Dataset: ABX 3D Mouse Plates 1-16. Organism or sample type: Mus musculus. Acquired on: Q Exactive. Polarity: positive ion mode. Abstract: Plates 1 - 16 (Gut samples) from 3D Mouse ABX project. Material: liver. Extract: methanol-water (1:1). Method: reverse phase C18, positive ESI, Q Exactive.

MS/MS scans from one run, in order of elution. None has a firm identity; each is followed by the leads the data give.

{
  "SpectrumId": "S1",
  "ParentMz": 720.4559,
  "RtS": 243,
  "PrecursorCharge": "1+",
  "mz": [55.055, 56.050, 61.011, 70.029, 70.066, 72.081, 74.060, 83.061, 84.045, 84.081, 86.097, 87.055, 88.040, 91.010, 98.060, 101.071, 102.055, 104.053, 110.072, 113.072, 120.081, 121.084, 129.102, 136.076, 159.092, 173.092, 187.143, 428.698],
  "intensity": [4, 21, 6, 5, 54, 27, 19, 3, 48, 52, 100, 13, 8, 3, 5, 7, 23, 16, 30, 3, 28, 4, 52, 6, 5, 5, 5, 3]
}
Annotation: Small ions: 136.076 C8H10NO+, 129.102 C6H13N2O+, 120.081 C8H10N+, 102.055 C4H8NO2+, 101.071 C4H9N2O+, 88.040 C3H6NO2+, 87.055 C3H7N2O+, 86.097 C5H12N+, 84.081 C5H10N+, 84.045 C4H6NO+, 74.060 C3H8NO+, 72.081 C4H10N+, 70.066 C4H8N+, 56.050 C3H6N+. Commonly read as 120.081 (phenylalanine immonium), 86.097 (leucine or isoleucine immonium), 84.081 (lysine or pipecolate immonium), though other structures fit.

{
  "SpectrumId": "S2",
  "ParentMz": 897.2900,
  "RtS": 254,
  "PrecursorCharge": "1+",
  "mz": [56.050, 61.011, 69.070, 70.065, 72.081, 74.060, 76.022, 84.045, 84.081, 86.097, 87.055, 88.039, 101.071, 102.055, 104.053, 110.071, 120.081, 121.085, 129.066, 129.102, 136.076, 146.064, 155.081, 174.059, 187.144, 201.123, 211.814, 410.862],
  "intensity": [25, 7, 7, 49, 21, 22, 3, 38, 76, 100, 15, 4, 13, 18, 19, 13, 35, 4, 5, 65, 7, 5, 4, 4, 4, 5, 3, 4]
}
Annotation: Small ions: 136.076 C8H10NO+, 129.102 C6H13N2O+, 129.066 C5H9N2O2+, 120.081 C8H10N+, 110.071 C5H8N3+, 102.055 C4H8NO2+, 101.071 C4H9N2O+, 87.055 C3H7N2O+, 86.097 C5H12N+, 84.081 C5H10N+, 84.045 C4H6NO+, 74.060 C3H8NO+, 72.081 C4H10N+, 70.065 C4H8N+, 69.070 C5H9+, 56.050 C3H6N+. Commonly read as 120.081 (phenylalanine immonium), 86.097 (leucine or isoleucine immonium), 84.081 (lysine or pipecolate immonium), though other structures fit.

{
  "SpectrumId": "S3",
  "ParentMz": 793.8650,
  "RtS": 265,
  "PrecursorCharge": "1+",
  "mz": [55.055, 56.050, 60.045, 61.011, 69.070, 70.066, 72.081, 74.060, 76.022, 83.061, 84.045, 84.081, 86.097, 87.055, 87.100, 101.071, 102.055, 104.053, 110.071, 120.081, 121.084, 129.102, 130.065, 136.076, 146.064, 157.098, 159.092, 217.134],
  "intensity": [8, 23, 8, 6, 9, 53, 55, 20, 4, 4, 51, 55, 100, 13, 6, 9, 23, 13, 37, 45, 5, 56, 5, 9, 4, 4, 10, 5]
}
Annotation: Small ions: 159.092 C10H11N2+, 136.076 C8H10NO+, 129.102 C6H13N2O+, 120.081 C8H10N+, 110.071 C5H8N3+, 102.055 C4H8NO2+, 101.071 C4H9N2O+, 87.055 C3H7N2O+, 86.097 C5H12N+, 84.081 C5H10N+, 84.045 C4H6NO+, 74.060 C3H8NO+, 72.081 C4H10N+, 70.066 C4H8N+, 69.070 C5H9+, 60.045 C2H6NO+, 56.050 C3H6N+, 55.055 C4H7+. Commonly read as 120.081 (phenylalanine immonium), 110.071 (histidine immonium), 86.097 (leucine or isoleucine immonium), though other structures fit.

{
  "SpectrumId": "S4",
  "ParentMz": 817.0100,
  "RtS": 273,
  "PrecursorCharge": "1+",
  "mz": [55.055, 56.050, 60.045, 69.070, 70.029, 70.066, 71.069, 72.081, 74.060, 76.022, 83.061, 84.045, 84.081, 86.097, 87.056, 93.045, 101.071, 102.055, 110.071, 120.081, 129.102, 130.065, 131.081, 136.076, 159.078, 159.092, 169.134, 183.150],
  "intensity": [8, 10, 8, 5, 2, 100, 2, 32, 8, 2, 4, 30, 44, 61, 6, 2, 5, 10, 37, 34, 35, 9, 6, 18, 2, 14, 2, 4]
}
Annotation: Small ions: 159.092 C10H11N2+, 136.076 C8H10NO+, 131.081 C5H11N2O2+, 130.065 C9H8N+, 129.102 C6H13N2O+, 120.081 C8H10N+, 110.071 C5H8N3+, 102.055 C4H8NO2+, 101.071 C4H9N2O+, 87.056 C3H7N2O+, 86.097 C5H12N+, 84.081 C5H10N+, 84.045 C4H6NO+, 74.060 C3H8NO+, 72.081 C4H10N+, 70.066 C4H8N+, 60.045 C2H6NO+, 56.050 C3H6N+, 55.055 C4H7+. Commonly read as 136.076 (tyrosine immonium), 120.081 (phenylalanine immonium), 110.071 (histidine immonium), though other structures fit.

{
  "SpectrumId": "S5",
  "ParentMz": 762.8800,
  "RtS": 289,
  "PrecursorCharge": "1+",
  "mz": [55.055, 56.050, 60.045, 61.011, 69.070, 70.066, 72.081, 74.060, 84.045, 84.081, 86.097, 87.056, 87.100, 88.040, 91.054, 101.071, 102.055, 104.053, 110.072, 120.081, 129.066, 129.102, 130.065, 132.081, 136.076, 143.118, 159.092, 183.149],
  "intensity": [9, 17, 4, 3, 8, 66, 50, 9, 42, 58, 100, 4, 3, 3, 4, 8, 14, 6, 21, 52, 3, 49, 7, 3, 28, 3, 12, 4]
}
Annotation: Small ions: 159.092 C10H11N2+, 136.076 C8H10NO+, 130.065 C9H8N+, 129.102 C6H13N2O+, 120.081 C8H10N+, 102.055 C4H8NO2+, 101.071 C4H9N2O+, 86.097 C5H12N+, 84.081 C5H10N+, 84.045 C4H6NO+, 74.060 C3H8NO+, 72.081 C4H10N+, 70.066 C4H8N+, 69.070 C5H9+, 56.050 C3H6N+, 55.055 C4H7+. Commonly read as 136.076 (tyrosine immonium), 120.081 (phenylalanine immonium), 86.097 (leucine or isoleucine immonium), though other structures fit.

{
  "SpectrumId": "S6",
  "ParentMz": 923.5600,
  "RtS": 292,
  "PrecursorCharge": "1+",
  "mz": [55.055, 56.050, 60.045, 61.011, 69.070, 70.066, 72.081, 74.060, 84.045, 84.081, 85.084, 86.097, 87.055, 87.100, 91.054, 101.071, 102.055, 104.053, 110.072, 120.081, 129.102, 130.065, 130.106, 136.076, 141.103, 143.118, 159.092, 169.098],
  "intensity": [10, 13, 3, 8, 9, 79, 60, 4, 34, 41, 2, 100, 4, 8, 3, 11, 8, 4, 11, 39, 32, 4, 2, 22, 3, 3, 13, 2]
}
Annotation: Small ions: 159.092 C10H11N2+, 136.076 C8H10NO+, 129.102 C6H13N2O+, 120.081 C8H10N+, 102.055 C4H8NO2+, 101.071 C4H9N2O+, 86.097 C5H12N+, 84.081 C5H10N+, 84.045 C4H6NO+, 72.081 C4H10N+, 70.066 C4H8N+, 69.070 C5H9+, 56.050 C3H6N+, 55.055 C4H7+. Commonly read as 136.076 (tyrosine immonium), 120.081 (phenylalanine immonium), 86.097 (leucine or isoleucine immonium), though other structures fit.

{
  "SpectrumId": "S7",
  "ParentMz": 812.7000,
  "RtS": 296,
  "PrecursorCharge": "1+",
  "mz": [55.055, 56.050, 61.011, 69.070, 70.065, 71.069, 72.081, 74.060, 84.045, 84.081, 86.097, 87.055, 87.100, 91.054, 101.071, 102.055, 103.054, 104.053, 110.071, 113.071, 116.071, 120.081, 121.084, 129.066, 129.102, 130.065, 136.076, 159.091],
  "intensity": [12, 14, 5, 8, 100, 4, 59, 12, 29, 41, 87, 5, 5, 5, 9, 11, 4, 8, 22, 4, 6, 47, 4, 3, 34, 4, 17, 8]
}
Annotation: Small ions: 159.091 C10H11N2+, 136.076 C8H10NO+, 129.102 C6H13N2O+, 120.081 C8H10N+, 116.071 C5H10NO2+, 110.071 C5H8N3+, 102.055 C4H8NO2+, 101.071 C4H9N2O+, 87.055 C3H7N2O+, 86.097 C5H12N+, 84.081 C5H10N+, 84.045 C4H6NO+, 74.060 C3H8NO+, 72.081 C4H10N+, 70.065 C4H8N+, 69.070 C5H9+, 56.050 C3H6N+, 55.055 C4H7+. Commonly read as 136.076 (tyrosine immonium), 120.081 (phenylalanine immonium), 110.071 (histidine immonium), though other structures fit.

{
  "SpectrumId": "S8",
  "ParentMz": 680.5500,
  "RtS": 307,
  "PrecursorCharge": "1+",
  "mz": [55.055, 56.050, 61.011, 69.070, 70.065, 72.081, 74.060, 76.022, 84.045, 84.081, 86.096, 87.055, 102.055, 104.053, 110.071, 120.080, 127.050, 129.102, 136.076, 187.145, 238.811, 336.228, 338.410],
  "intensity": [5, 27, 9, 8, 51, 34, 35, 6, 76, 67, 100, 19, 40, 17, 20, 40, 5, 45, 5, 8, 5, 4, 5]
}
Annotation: Small ions: 136.076 C8H10NO+, 129.102 C6H13N2O+, 120.080 C8H10N+, 110.071 C5H8N3+, 102.055 C4H8NO2+, 87.055 C3H7N2O+, 86.096 C5H12N+, 84.081 C5H10N+, 84.045 C4H6NO+, 74.060 C3H8NO+, 72.081 C4H10N+, 70.065 C4H8N+, 69.070 C5H9+, 56.050 C3H6N+. Commonly read as 120.080 (phenylalanine immonium), 110.071 (histidine immonium), 86.096 (leucine or isoleucine immonium), though other structures fit.

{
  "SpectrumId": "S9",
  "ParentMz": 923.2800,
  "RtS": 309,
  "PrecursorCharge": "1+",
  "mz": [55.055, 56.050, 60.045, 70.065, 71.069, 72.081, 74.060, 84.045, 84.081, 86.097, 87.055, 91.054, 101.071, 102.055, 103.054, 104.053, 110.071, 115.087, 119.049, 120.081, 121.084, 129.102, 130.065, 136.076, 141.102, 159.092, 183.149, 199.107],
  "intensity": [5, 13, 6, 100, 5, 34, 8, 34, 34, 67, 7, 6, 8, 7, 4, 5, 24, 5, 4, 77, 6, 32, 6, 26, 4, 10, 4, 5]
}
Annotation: Small ions: 159.092 C10H11N2+, 136.076 C8H10NO+, 130.065 C9H8N+, 129.102 C6H13N2O+, 120.081 C8H10N+, 110.071 C5H8N3+, 102.055 C4H8NO2+, 101.071 C4H9N2O+, 91.054 C7H7+, 87.055 C3H7N2O+, 86.097 C5H12N+, 84.081 C5H10N+, 84.045 C4H6NO+, 74.060 C3H8NO+, 72.081 C4H10N+, 70.065 C4H8N+, 60.045 C2H6NO+, 56.050 C3H6N+, 55.055 C4H7+. Commonly read as 136.076 (tyrosine immonium), 120.081 (phenylalanine immonium), 110.071 (histidine immonium), though other structures fit.

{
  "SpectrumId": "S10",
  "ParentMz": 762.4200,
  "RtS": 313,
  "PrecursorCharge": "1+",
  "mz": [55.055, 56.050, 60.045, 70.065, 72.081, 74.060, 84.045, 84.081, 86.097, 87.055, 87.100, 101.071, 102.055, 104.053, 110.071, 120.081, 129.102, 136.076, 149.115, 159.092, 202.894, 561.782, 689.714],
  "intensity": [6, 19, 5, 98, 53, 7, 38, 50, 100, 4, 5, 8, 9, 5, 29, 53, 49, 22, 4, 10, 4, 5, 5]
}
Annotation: Small ions: 159.092 C10H11N2+, 136.076 C8H10NO+, 129.102 C6H13N2O+, 120.081 C8H10N+, 110.071 C5H8N3+, 102.055 C4H8NO2+, 101.071 C4H9N2O+, 86.097 C5H12N+, 84.081 C5H10N+, 84.045 C4H6NO+, 74.060 C3H8NO+, 72.081 C4H10N+, 70.065 C4H8N+, 60.045 C2H6NO+, 56.050 C3H6N+, 55.055 C4H7+. Commonly read as 136.076 (tyrosine immonium), 120.081 (phenylalanine immonium), 110.071 (histidine immonium), though other structures fit.

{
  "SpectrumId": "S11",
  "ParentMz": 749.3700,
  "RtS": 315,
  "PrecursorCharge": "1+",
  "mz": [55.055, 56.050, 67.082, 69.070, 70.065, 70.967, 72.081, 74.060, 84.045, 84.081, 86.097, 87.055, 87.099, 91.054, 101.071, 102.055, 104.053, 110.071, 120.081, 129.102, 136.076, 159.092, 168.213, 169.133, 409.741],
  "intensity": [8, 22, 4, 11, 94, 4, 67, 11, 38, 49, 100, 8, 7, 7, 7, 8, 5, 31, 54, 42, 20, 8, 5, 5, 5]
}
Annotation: Small ions: 159.092 C10H11N2+, 136.076 C8H10NO+, 120.081 C8H10N+, 110.071 C5H8N3+, 102.055 C4H8NO2+, 101.071 C4H9N2O+, 91.054 C7H7+, 87.055 C3H7N2O+, 86.097 C5H12N+, 84.081 C5H10N+, 84.045 C4H6NO+, 74.060 C3H8NO+, 72.081 C4H10N+, 70.065 C4H8N+, 69.070 C5H9+, 56.050 C3H6N+, 55.055 C4H7+. Commonly read as 136.076 (tyrosine immonium), 120.081 (phenylalanine immonium), 110.071 (histidine immonium), though other structures fit.

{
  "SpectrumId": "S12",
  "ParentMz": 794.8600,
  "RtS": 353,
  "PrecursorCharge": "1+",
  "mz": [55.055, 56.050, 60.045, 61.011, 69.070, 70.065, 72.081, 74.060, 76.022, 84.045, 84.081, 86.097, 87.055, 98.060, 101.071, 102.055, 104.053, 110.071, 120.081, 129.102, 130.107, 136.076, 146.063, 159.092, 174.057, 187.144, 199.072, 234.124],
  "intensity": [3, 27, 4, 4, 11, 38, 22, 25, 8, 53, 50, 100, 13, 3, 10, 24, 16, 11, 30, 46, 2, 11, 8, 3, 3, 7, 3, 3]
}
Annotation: Small ions: 136.076 C8H10NO+, 129.102 C6H13N2O+, 120.081 C8H10N+, 110.071 C5H8N3+, 102.055 C4H8NO2+, 101.071 C4H9N2O+, 87.055 C3H7N2O+, 86.097 C5H12N+, 84.081 C5H10N+, 84.045 C4H6NO+, 74.060 C3H8NO+, 72.081 C4H10N+, 70.065 C4H8N+, 69.070 C5H9+, 56.050 C3H6N+. Commonly read as 120.081 (phenylalanine immonium), 86.097 (leucine or isoleucine immonium), 84.081 (lysine or pipecolate immonium), though other structures fit.
